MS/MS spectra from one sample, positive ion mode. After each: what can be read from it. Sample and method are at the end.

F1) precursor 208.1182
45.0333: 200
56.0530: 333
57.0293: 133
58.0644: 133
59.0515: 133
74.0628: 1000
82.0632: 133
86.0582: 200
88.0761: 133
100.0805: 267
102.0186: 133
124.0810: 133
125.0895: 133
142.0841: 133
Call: Best ion formula, uncertain: C8H18NO5+. Much of the strong signal is not assigned to this ion. Eluted at 2.0 min.

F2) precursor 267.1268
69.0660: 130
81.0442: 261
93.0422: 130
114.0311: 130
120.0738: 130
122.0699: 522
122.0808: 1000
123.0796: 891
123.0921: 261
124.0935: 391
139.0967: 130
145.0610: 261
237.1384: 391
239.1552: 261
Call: Small ions: 123.0921 C7H11N2+. Eluted at 2.0 min.

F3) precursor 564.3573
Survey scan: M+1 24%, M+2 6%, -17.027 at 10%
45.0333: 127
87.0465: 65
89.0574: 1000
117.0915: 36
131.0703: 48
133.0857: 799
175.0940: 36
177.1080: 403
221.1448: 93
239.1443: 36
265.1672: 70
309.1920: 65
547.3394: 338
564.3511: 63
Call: Ion formula C24H54NO13+; adduct and structure open. Another ion of the same compound would help confirm this. Much of the strong signal is not assigned to this ion. Eluted at 2.0 min.

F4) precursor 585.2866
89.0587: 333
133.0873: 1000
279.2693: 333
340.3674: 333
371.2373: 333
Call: Ion formula C24H50KO13+; adduct and structure open. Likely class: Organooxygen compounds. Another ion of the same compound would help confirm this. The spectrum may be mixed. Eluted at 2.0 min.

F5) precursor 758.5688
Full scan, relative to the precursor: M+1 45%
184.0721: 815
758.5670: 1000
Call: Likely formula C42H80NO8P ([M+H]+, ion C42H81NO8P+). Likely class: Glycerophospholipids. Eluted at 2.1 min.

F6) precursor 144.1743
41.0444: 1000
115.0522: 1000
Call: Ion formula C9H22N+; adduct and structure open. A better scan would help confirm this. The spectrum may be mixed. Eluted at 2.1 min.

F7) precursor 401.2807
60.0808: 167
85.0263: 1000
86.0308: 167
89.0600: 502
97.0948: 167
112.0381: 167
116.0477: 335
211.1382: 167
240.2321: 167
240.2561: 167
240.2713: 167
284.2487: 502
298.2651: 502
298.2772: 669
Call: Small ions: 89.0600 C4H9O2+, 60.0808 C3H10N+. Often a marker: 89.0600 (polyethylene glycol unit); isomers are possible. The spectrum may be mixed. Eluted at 2.1 min.

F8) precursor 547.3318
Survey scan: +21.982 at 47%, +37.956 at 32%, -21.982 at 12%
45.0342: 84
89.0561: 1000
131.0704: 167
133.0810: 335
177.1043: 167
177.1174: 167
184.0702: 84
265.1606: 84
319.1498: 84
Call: Ion formula C24H51O13+; adduct and structure open. Another ion of the same compound would help confirm this. Much of the strong signal is not assigned to this ion. Eluted at 2.1 min.

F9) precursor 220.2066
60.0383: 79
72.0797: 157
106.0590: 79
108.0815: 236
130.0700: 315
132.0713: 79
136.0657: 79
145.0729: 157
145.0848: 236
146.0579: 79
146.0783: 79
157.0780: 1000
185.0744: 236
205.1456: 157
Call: Small ions: 108.0815 C7H10N+, 72.0797 C4H10N+. The spectrum may be mixed. Eluted at 2.1 min.

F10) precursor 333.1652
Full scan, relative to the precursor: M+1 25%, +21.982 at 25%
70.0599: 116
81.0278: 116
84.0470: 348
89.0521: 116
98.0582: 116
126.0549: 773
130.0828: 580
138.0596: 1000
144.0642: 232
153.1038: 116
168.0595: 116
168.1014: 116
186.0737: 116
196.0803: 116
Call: Best ion formula, uncertain: C14H25N2O7+. Eluted at 2.1 min.

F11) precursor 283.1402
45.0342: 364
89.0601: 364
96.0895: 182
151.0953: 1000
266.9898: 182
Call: Ranked ion formulas (unconfirmed): C11H23O8+, score 0.21. Small ions: 89.0601 C4H9O2+, 45.0342 C2H5O+. Often a marker: 89.0601 (polyethylene glycol unit); isomers are possible. The spectrum may be mixed. Eluted at 2.1 min.

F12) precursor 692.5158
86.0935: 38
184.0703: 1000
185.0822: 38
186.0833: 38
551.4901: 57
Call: Best ion formula, uncertain: C37H75NO8P+. A better scan would help confirm this. Eluted at 2.1 min.

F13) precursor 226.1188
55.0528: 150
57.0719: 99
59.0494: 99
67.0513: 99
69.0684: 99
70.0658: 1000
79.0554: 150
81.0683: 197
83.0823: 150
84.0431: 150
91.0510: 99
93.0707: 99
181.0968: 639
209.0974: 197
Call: Best ion formula, uncertain: C10H16N3O3+. This spectrum alone may not be enough to confirm it. Eluted at 2.1 min.

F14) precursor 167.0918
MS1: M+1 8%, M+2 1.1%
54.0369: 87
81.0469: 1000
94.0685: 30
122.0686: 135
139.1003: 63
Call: Ion formula C7H11N4O+; adduct and structure open. A better scan would help confirm this. Much of the strong signal is not assigned to this ion. Eluted at 2.1 min.

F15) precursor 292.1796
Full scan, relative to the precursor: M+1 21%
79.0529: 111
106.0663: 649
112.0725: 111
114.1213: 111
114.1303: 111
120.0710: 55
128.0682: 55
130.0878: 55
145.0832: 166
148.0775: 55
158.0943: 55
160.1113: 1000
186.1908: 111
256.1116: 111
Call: Tentatively CN(N=CC1=[N+](C)c2ccccc2C1(C)C)c1ccccc1 (C19H22N3, [M]+). A better scan would help confirm this. Eluted at 2.1 min.
Candidates for C19H22N3 [M]+, with the chance of each: 0.65 CN(N=CC1=[N+](C)c2ccccc2C1(C)C)c1ccccc1; 0.35 not listed

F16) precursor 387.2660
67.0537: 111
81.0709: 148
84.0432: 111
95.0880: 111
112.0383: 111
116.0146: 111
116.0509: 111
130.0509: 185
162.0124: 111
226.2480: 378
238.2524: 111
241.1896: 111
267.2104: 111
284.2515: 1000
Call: Small ions: 81.0709 C6H9+. Eluted at 2.1 min.

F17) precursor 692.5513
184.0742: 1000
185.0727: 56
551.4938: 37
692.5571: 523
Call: Best ion formula, uncertain: C38H77NO7P+. The selected precursor is its M+2 isotope peak. Eluted at 2.1 min.

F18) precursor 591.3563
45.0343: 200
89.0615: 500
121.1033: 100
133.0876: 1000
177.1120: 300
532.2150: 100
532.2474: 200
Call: Ion formula C26H55O14+; adduct and structure open. A better scan would help confirm this. Much of the strong signal is not assigned to this ion. Eluted at 2.1 min.

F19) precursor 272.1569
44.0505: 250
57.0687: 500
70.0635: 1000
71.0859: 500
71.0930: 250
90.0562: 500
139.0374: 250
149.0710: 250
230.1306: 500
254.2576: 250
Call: Small ions: 71.0859 C5H11+, 70.0635 C4H8N+, 57.0687 C4H9+, 44.0505 C2H6N+. Often a marker: 70.0635 (proline immonium); isomers are possible. The spectrum may be mixed. Eluted at 2.1 min.

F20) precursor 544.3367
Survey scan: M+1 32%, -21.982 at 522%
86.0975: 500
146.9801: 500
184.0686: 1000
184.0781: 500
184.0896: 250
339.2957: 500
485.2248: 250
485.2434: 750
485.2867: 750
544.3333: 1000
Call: Best ion formula, uncertain: C28H51NO7P+. A better scan would help confirm this. Eluted at 2.1 min.

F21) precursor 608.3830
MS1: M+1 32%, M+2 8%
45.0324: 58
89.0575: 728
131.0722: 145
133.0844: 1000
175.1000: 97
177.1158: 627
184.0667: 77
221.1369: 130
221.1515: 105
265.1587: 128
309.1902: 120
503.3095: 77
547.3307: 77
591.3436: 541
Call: Best ion formula, uncertain: C26H58NO14+. Likely class: Organooxygen compounds. Eluted at 2.2 min.

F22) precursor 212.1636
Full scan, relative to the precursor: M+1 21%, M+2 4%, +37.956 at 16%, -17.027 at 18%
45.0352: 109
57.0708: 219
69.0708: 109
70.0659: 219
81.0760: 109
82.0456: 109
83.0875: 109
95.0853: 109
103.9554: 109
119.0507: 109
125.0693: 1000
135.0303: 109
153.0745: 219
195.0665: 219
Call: Best ion formula, uncertain: C12H22NO2+. This spectrum alone may not be enough to confirm it. Much of the strong signal is not assigned to this ion. Eluted at 2.2 min.

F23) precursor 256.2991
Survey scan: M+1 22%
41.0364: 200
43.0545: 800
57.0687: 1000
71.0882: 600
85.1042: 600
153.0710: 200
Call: Small ions: 57.0687 C4H9+, 43.0545 C3H7+. Eluted at 2.2 min.

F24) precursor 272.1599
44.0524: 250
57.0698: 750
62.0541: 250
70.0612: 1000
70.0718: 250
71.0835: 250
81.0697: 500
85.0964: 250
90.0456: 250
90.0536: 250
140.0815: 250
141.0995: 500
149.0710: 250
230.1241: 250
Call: Small ions: 90.0536 C3H8NO2+, 81.0697 C6H9+, 57.0698 C4H9+. The spectrum may be mixed. Eluted at 2.2 min.

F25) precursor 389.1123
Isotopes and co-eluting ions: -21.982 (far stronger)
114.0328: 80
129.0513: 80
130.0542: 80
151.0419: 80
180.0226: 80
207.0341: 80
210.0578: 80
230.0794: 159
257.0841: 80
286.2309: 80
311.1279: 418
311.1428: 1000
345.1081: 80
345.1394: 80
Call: Best ion formula, uncertain: C17H22N2NaO5S+. A better scan would help confirm this. Much of the strong signal is not assigned to this ion. Eluted at 2.2 min.

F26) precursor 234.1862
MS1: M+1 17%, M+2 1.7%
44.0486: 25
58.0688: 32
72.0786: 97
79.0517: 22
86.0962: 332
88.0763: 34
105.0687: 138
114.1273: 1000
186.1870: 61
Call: Ranked ion formulas (unconfirmed): C15H24NO+, score 0.52. Top candidate: [M+H]+ of C15H23NO. Small ions: 114.1273 C7H16N+, 86.0962 C5H12N+. Often a marker: 86.0962 (leucine or isoleucine immonium); isomers are possible. Eluted at 2.2 min.

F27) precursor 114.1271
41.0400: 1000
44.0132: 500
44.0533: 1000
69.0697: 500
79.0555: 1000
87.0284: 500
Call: Best ion formula, uncertain: C7H16N+. Much of the strong signal is not assigned to this ion. The spectrum may be mixed. Eluted at 2.2 min.

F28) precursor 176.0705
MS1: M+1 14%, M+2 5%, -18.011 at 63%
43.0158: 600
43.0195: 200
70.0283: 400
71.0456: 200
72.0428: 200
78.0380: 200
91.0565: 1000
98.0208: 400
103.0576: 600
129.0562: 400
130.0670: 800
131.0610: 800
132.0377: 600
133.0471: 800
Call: Ion formula C10H10NO2+; adduct and structure open. A better scan would help confirm this. Much of the strong signal is not assigned to this ion. Eluted at 2.2 min.

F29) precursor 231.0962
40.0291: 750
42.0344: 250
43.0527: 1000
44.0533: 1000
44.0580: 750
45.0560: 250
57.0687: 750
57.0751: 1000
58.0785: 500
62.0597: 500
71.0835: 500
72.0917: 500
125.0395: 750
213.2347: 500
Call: Small ions: 62.0597 C2H8NO+, 57.0687 C4H9+, 43.0527 C3H7+, 42.0344 C2H4N+. The spectrum may be mixed. Eluted at 2.2 min.

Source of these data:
Organism: Homo sapiens
Acquired on: ABI Sciex 6600 TripleTOF
Study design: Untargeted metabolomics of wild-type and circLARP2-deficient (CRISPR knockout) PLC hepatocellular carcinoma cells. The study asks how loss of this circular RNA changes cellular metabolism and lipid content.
Material: Cultured cells
Genotype: wild type
Strain: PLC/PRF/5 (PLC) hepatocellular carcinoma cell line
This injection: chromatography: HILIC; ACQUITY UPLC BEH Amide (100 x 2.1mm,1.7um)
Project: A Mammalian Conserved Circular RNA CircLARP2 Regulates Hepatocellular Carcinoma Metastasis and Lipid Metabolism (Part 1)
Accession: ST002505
